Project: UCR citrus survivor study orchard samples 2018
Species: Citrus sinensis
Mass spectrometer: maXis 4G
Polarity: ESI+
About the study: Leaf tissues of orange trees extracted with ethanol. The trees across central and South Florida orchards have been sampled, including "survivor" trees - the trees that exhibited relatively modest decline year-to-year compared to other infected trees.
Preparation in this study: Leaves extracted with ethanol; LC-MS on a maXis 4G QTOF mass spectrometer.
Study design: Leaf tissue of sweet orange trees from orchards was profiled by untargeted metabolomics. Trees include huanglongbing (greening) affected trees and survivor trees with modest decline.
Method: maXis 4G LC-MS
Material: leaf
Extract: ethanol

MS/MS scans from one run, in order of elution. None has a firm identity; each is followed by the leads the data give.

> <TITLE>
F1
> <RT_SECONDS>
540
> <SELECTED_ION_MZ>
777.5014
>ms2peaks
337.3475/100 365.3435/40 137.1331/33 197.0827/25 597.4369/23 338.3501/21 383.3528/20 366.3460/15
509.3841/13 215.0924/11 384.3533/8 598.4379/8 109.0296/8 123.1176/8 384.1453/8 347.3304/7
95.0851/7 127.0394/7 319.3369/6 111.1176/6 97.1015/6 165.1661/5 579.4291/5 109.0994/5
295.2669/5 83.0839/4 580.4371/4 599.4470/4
Precursor loses C6H12O6 to 597.4369. Fragments with one fitting formula: 137.1331 C10H17+, 127.0394 C6H7O3+, 123.1176 C9H15+, 111.1176 C8H15+, 97.1015 C7H13+, 95.0851 C7H11+. Formula: undetermined. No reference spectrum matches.

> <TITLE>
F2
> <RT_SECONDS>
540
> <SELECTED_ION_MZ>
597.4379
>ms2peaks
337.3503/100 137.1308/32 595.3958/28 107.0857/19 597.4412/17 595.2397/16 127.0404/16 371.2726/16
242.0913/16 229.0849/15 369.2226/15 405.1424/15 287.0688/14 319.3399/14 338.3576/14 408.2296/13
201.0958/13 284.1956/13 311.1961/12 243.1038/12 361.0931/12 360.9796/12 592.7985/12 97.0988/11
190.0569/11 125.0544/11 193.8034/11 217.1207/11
Fragments with one fitting formula: 107.0857 C8H11+. Formula: undetermined. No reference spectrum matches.

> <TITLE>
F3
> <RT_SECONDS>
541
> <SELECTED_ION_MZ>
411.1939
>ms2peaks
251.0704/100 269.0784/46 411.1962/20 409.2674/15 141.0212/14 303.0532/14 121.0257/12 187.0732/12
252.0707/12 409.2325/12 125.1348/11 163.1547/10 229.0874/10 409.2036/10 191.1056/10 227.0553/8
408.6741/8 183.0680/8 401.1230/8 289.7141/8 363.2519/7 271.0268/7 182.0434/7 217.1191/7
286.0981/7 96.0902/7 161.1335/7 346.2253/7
Fragments with one fitting formula: 163.1547 C6H19N4O+. Formula: undetermined. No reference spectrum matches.

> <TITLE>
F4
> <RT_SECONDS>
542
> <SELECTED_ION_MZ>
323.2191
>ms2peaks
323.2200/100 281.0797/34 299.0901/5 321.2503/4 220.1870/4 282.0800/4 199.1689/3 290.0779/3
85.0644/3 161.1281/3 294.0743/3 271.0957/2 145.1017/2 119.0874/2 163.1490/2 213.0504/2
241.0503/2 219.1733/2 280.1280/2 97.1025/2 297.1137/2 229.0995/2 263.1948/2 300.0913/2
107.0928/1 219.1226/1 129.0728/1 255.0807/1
Formula: undetermined. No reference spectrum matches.

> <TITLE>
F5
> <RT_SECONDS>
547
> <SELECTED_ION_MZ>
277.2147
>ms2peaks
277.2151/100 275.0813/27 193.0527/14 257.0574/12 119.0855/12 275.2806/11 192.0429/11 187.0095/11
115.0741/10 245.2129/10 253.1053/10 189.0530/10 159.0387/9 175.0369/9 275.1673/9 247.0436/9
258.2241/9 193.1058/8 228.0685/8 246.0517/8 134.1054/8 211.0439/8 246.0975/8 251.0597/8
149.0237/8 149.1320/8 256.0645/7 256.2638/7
The ion is C16H30NaO2+. Another ion of the same compound would help confirm this.

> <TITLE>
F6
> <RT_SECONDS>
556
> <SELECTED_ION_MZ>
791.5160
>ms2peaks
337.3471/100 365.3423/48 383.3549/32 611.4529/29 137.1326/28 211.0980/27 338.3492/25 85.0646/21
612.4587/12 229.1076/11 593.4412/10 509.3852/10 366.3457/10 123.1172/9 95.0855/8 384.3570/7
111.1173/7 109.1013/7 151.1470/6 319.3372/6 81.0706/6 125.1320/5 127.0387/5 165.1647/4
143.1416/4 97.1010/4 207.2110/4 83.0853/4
Precursor loses C6H12O6 to 611.4529. Fragments with one fitting formula: 137.1326 C10H17+, 125.1320 C9H17+, 123.1172 C9H15+, 111.1173 C8H15+, 109.1013 C8H13+, 95.0855 C7H11+, 81.0706 C6H9+. Formula: undetermined. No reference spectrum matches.

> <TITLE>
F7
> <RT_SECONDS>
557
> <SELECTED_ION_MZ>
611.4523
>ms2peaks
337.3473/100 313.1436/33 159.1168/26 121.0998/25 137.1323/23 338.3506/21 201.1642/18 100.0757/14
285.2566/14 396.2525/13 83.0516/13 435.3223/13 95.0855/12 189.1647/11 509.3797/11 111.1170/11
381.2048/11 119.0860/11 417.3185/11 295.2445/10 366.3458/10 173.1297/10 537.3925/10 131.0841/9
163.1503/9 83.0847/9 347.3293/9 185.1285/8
Fragments with one fitting formula: 159.1168 C12H15+, 137.1323 C10H17+, 119.0860 C9H11+, 111.1170 C8H15+, 95.0855 C7H11+, 83.0847 C6H11+. Formula: undetermined. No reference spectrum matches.

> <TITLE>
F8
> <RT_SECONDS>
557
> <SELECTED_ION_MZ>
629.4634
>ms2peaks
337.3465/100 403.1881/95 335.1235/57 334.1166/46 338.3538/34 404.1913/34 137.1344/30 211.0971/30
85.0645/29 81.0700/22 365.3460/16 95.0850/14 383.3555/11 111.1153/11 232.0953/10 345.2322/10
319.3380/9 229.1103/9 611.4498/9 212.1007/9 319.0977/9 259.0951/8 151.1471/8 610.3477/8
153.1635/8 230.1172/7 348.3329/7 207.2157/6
Fragments with one fitting formula: 153.1635 C11H21+, 151.1471 C11H19+, 95.0850 C7H11+, 81.0700 C6H9+. Formula: undetermined. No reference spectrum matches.
